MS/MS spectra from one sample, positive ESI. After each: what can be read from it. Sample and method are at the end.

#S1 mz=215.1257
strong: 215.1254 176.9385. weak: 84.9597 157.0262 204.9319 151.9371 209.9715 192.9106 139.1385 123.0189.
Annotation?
Likely inorganic or metal-containing ion. A better scan would help confirm this. Confidence 0.78. Eluted at 2.0 min.

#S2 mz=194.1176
strong: 194.1175 [C11H16NO2+ (precursor)] 135.0439 [C8H7O2+]. weak: 58.0656 [C3H8N+] 107.0490 [C7H7O+] 71.9520.
Identity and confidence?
Tentatively (4-carboxyphenyl)methyl-trimethylazanium, C[N+](C)(C)Cc1ccc(C(=O)O)cc1 or a related isomer (C11H16NO2, [M]+). Confidence 0.52. Eluted at 2.1 min.
Candidates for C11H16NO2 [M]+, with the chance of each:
- (4-carboxyphenyl)methyl-trimethylazanium, C[N+](C)(C)Cc1ccc(C(=O)O)cc1 40%
- (3-carboxyphenyl)methyl-trimethylazanium, C[N+](C)(C)Cc1cccc(C(=O)O)c1 6%
- something else 54%

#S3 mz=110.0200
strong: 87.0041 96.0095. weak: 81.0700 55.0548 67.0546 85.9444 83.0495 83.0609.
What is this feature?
Reads as magnesium adduct ion (MgC2H4N3O+). A better scan would help confirm this. Confidence 0.90. Eluted at 2.2 min.

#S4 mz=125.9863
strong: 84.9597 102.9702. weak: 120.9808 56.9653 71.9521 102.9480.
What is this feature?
Reads as calcium adduct ion (CaC3H4NO2+). Confidence 0.65. Eluted at 1.8 min.

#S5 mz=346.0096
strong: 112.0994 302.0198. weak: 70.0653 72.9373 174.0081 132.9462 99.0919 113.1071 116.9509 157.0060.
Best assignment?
Precursor loses CO2 to 302.0198. Fragments with one fitting formula: 113.1071 C6H13N2+, 99.0919 C5H11N2+, 70.0653 C4H8N+. No confident formula. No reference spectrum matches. Eluted at 2.1 min.

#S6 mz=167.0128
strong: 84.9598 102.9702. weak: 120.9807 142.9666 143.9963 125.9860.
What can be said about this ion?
Likely inorganic or metal-containing ion. Confidence 0.80. Eluted at 2.2 min.

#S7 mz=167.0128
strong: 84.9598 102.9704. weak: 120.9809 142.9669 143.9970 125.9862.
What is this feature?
Likely inorganic or metal-containing ion. Confidence 0.80. Eluted at 1.7 min.

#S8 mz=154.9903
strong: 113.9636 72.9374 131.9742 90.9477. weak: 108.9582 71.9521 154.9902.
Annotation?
Likely inorganic or metal-containing ion. Confidence 0.80. Eluted at 2.0 min.

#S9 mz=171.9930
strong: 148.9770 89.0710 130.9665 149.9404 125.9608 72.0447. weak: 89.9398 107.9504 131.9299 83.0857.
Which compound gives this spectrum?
Likely inorganic or metal-containing ion. Confidence 0.80. Eluted at 1.9 min.

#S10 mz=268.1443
strong: 268.1443 [C16H18N3O+ (precursor)] 106.0651 [C7H8N+]. weak: 87.0441 89.0597 119.0604 [C7H7N2+] 150.0914 [C9H12NO+] 199.0282 171.0277.
Annotation?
Ion C16H18N3O+, likely [M+H]+ of C16H17N3O; structure open. Confidence 0.76. Eluted at 2.2 min.

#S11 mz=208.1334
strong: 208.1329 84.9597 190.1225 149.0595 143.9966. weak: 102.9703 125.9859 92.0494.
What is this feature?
Composition C12H18NO2+; not identified further. A better scan would help confirm this. Eluted at 2.2 min.

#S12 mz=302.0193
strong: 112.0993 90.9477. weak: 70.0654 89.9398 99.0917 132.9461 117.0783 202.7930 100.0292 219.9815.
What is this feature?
Fragments with one fitting formula: 99.0917 C5H11N2+, 70.0654 C4H8N+. No confident formula. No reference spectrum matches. Eluted at 2.1 min.

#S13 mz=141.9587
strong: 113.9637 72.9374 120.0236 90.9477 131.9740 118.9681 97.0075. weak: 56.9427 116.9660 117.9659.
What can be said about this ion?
Likely inorganic or metal-containing ion. Confidence 0.80. Eluted at 1.7 min.

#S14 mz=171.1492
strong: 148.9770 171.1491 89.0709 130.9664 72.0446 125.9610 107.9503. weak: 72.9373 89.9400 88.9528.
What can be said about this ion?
Ion formula probably C9H19N2O+. Eluted at 1.9 min.

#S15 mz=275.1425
strong: 275.1430 [C12H23N2O3S+ (precursor)] 154.1223 [C9H16NO+] 132.0114 [C4H6NO2S+] 212.1097 [C11H18NOS+] 258.1158 [C12H20NO3S+] 97.0107 [C5H5S+]. weak: 135.0799 [C9H11O+] 86.0060 [C3H4NS+] 169.0675 [C9H13OS+] 230.1213 [C11H20NO2S+].
What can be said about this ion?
Ion C12H23N2O3S+, likely [M+H]+ of C12H22N2O3S; structure open. Likely class: Carboxylic acids and derivatives. Confidence 0.81. Eluted at 2.2 min.
Candidates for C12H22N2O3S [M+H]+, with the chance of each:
- NC(=O)CCCCCCCC1NC(C(=O)O)CS1 (in silico) 13%
- something else 87%

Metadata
Organism or sample type: Homo sapiens
Instrument: Q Exactive
Extract: methanol-water (4:1)
Time: Visit1
Clinical group: sleep deprivation
Sampling clock time: 5:20
Material: blood plasma
Method: C18 positive mode Q Exactive
Dataset: ONR Primary - Human-Plasma
MassIVE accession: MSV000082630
